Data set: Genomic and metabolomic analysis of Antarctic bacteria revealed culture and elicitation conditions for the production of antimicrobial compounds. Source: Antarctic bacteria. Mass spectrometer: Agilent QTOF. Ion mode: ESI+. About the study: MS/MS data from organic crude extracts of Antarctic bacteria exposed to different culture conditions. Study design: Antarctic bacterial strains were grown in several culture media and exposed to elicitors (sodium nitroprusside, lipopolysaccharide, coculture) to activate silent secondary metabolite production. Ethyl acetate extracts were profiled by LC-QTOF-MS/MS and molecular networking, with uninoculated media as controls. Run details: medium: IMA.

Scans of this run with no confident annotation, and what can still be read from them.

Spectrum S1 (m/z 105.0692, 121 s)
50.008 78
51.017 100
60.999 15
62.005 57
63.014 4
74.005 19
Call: Ion formula C8H9+; adduct and structure open. Some main peaks are unassigned, so the spectrum may be mixed.

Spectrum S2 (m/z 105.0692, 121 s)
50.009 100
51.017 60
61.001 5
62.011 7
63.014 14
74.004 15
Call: Ion formula C8H9+; adduct and structure open. Some main peaks are unassigned, so the spectrum may be mixed.

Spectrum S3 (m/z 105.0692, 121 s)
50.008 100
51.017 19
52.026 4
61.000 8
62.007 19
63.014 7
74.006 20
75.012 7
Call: Ion formula C8H9+; adduct and structure open. Some main peaks are unassigned, so the spectrum may be mixed.

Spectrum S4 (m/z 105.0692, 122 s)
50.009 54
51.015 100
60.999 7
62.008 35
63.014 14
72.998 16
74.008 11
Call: Ion formula C8H9+; adduct and structure open. Some main peaks are unassigned, so the spectrum may be mixed.

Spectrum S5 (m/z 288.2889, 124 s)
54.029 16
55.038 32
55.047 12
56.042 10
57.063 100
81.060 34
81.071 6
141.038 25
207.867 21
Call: Tentative composition C17H38NO2+. Some main peaks are unassigned, so the spectrum may be mixed.

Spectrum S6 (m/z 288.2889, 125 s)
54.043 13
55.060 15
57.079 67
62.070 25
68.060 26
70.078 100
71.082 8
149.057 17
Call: Tentative composition C17H38NO2+. A better scan would help confirm this. Some main peaks are unassigned, so the spectrum may be mixed.

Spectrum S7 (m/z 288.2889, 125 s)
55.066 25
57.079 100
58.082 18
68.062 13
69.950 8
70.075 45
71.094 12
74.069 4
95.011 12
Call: Ion formula C17H38NO2+; adduct and structure open. A better scan would help confirm this. Some main peaks are unassigned, so the spectrum may be mixed.

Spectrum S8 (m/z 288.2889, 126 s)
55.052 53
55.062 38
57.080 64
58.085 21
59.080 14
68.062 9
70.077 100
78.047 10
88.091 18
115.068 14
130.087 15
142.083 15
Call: Ion formula C17H38NO2+; adduct and structure open. A better scan would help confirm this. Some main peaks are unassigned, so the spectrum may be mixed.

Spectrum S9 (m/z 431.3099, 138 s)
55.053 66 C4H7+
57.069 14 C4H9+
60.044 100 C2H6NO+
67.053 7 C5H7+
69.069 23 C5H9+
70.027 16
70.070 14
79.050 7
81.069 8 C6H9+
83.085 12 C6H11+
88.036 14
97.098 8
106.048 14 C3H8NO3+
116.035 20 C4H6NO3+
Call: Tentative composition C22H43N2O6+.
Ranked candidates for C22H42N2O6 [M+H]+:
- N-3-hydroxy-13-methyl-hexadecanoyl glycyl-serine, CC(C)CCCCCCCCCCCC(O)CC(=O)NCC(=O)NC(CO)C(=O)O: 0.30
- CCCCCCCCCCCCCCC(O)CC(=O)NCC(=O)NC(CO)C(=O)O (in silico): 0.05
- CCCC(C)CCCCCCCCCC(O)CC(=O)NCC(=O)NC(CO)C(=O)O: 0.04
- other: 0.61

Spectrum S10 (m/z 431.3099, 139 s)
55.054 61 C4H7+
60.044 100 C2H6NO+
69.069 31 C5H9+
70.027 41 C3H4NO+
79.050 9
83.085 13 C6H11+
93.069 12 C7H9+
106.049 17 C3H8NO3+
116.033 11 C4H6NO3+
121.100 7 C9H13+
140.104 8
167.059 9 C11H7N2+
182.083 7
292.013 7
Call: Tentative composition C22H43N2O6+.
Ranked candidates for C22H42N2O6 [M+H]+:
- N-3-hydroxy-13-methyl-hexadecanoyl glycyl-serine, CC(C)CCCCCCCCCCCC(O)CC(=O)NCC(=O)NC(CO)C(=O)O: 0.30
- CCCCCCCCCCCCCCC(O)CC(=O)NCC(=O)NC(CO)C(=O)O (in silico): 0.05
- CCCC(C)CCCCCCCCCC(O)CC(=O)NCC(=O)NC(CO)C(=O)O: 0.04
- other: 0.61

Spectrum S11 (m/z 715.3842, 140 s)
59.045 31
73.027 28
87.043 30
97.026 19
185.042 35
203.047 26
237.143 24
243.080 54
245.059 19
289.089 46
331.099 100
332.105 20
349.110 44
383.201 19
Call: Low-mass fragments fit 87.043 C4H7O2+, 73.027 C3H5O2+. Formula candidates: C34H60NaO14+ 0.12. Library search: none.

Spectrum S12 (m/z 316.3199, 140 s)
55.053 35 C4H7+
57.069 100 C4H9+
58.063 8 C3H8N+
58.072 10
60.044 7 C2H6NO+
69.059 6
70.065 46 C4H8N+
91.052 11
97.992 2
139.056 4
167.067 5
Call: [M+H]+ of C19H41NO2; a weak lead is 2-[2-hydroxyethyl(pentadecyl)amino]ethanol, CCCCCCCCCCCCCCCN(CCO)CCO or something close to it.
Ranked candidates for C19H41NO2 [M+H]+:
- 2-[2-hydroxyethyl(pentadecyl)amino]ethanol, CCCCCCCCCCCCCCCN(CCO)CCO: 0.53
- other: 0.47

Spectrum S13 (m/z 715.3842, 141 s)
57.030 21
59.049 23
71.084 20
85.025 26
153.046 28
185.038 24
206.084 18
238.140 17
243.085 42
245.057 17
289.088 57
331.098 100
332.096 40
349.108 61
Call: Low-mass fragments fit 71.084 C5H11+, 59.049 C3H7O+. No confident formula. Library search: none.

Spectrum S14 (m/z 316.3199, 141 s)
55.053 5 C4H7+
57.069 100 C4H9+
58.072 16
67.053 7 C5H7+
70.064 83 C4H8N+
88.077 10 C4H10NO+
Call: [M+H]+ of C19H41NO2; a weak lead is 2-[2-hydroxyethyl(pentadecyl)amino]ethanol, CCCCCCCCCCCCCCCN(CCO)CCO or something close to it.
Ranked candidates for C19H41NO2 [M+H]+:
- 2-[2-hydroxyethyl(pentadecyl)amino]ethanol, CCCCCCCCCCCCCCCN(CCO)CCO: 0.56
- other: 0.44

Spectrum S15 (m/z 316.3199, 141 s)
55.041 18
55.053 51 C4H7+
56.049 21 C3H6N+
57.068 53 C4H9+
58.071 19
70.063 100 C4H8N+
71.065 10
74.061 6
88.075 29 C4H10NO+
Call: [M+H]+ of C19H41NO2; a weak lead is 2-[2-hydroxyethyl(pentadecyl)amino]ethanol, CCCCCCCCCCCCCCCN(CCO)CCO or something close to it. Likely class: Organonitrogen compounds.
Ranked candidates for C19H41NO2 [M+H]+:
- 2-[2-hydroxyethyl(pentadecyl)amino]ethanol, CCCCCCCCCCCCCCCN(CCO)CCO: 0.54
- other: 0.46

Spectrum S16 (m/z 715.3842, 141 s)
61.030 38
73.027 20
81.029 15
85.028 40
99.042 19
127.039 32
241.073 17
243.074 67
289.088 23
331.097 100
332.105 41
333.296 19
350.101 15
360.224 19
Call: Low-mass fragments fit 73.027 C3H5O2+. No confident formula. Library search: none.

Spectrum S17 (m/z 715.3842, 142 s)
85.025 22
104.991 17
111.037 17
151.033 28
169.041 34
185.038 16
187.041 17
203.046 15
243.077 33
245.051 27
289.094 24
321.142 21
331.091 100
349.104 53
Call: No confident formula. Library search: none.

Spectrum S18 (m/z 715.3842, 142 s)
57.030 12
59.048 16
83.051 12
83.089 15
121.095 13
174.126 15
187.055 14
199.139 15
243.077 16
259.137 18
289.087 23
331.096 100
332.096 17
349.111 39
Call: Low-mass fragments fit 121.095 C4H13N2O2+, 59.048 C3H7O+. No confident formula. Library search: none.

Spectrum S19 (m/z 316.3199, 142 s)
55.055 31 C4H7+
56.050 28 C3H6N+
57.069 75 C4H9+
58.073 39
68.049 38 C4H6N+
69.067 6
70.009 5
70.064 100 C4H8N+
88.071 29
205.076 8
Call: [M+H]+ of C19H41NO2; a weak lead is 2-[2-hydroxyethyl(pentadecyl)amino]ethanol, CCCCCCCCCCCCCCCN(CCO)CCO or something close to it.
Ranked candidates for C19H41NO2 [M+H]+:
- 2-[2-hydroxyethyl(pentadecyl)amino]ethanol, CCCCCCCCCCCCCCCN(CCO)CCO: 0.55
- other: 0.45

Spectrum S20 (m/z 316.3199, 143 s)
55.017 22 C3H3O+
55.050 21
57.068 100 C4H9+
58.065 23 C3H8N+
65.038 4 C5H5+
68.047 8
70.064 54 C4H8N+
71.069 8
88.071 10
204.121 17
Call: [M+H]+ of C19H41NO2; a weak lead is 2-[2-hydroxyethyl(pentadecyl)amino]ethanol, CCCCCCCCCCCCCCCN(CCO)CCO or something close to it.
Ranked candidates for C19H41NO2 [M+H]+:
- 2-[2-hydroxyethyl(pentadecyl)amino]ethanol, CCCCCCCCCCCCCCCN(CCO)CCO: 0.53
- other: 0.47

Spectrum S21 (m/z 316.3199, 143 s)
55.018 16 C3H3O+
55.055 26 C4H7+
57.068 49 C4H9+
60.046 11 C2H6NO+
67.055 13 C5H7+
70.064 100 C4H8N+
83.013 5
88.072 16
Call: [M+H]+ of C19H41NO2; a weak lead is 2-[2-hydroxyethyl(pentadecyl)amino]ethanol, CCCCCCCCCCCCCCCN(CCO)CCO or something close to it. Likely class: Organonitrogen compounds.
Ranked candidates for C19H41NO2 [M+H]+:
- 2-[2-hydroxyethyl(pentadecyl)amino]ethanol, CCCCCCCCCCCCCCCN(CCO)CCO: 0.53
- other: 0.47

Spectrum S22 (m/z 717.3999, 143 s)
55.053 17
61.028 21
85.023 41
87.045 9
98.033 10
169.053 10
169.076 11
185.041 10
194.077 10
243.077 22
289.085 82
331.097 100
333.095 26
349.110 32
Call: Low-mass fragments fit 98.033 C3H4N3O+, 87.045 C4H7O2+, 61.028 C2H5O2+, 55.053 C4H7+. No confident formula. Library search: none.

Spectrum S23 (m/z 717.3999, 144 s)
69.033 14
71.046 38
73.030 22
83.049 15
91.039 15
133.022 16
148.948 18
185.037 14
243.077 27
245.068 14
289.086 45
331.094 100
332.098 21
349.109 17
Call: Low-mass fragments fit 91.039 C3H7O3+, 73.030 C3H5O2+. No confident formula. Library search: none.

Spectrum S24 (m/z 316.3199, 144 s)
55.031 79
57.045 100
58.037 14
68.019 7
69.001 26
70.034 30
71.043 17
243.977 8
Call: Tentative composition C19H42NO2+. Some main peaks are unassigned, so the spectrum may be mixed.

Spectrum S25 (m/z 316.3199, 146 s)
53.037 22 C4H5+
57.069 88 C4H9+
70.065 100 C4H8N+
71.069 17
115.052 28
243.079 13
Call: Ion C19H42NO2+, likely [M+H]+ of C19H41NO2; structure open.

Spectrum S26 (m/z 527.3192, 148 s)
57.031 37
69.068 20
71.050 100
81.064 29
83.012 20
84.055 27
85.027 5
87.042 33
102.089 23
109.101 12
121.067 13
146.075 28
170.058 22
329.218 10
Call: Ion formula C26H48NaO9+; adduct and structure open. Another ion of the same compound would help confirm this.

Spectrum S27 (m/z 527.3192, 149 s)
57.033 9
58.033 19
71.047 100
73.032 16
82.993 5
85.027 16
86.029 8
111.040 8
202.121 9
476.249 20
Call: Ion formula C26H48NaO9+; adduct and structure open. Another ion of the same compound would help confirm this.

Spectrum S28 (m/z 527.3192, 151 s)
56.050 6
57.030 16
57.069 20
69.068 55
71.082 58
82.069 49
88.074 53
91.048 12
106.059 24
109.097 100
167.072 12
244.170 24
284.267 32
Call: Ion formula C26H48NaO9+; adduct and structure open. Another ion of the same compound would help confirm this. Some main peaks are unassigned, so the spectrum may be mixed.

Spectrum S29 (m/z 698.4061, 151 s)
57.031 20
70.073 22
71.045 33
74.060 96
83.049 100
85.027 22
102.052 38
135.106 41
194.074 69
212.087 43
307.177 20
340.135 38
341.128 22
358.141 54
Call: Low-mass fragments fit 74.060 C3H8NO+. No confident formula. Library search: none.
